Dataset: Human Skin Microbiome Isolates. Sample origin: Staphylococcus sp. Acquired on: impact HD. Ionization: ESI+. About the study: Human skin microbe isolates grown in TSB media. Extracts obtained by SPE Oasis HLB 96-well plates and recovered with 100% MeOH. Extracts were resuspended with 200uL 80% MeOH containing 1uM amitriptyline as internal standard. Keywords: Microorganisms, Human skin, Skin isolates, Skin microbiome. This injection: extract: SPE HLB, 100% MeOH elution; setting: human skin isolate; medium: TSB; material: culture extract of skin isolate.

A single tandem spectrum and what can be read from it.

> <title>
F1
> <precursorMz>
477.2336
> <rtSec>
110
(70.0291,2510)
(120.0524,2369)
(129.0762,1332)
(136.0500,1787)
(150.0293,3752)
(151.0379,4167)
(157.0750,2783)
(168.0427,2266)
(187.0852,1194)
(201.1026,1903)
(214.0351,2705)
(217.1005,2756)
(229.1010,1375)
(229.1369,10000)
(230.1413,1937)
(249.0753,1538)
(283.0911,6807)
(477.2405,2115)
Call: Low-mass fragments fit 150.0293 C6H4N3O2+, 136.0500 C6H6N3O+, 70.0291 C3H4NO+.
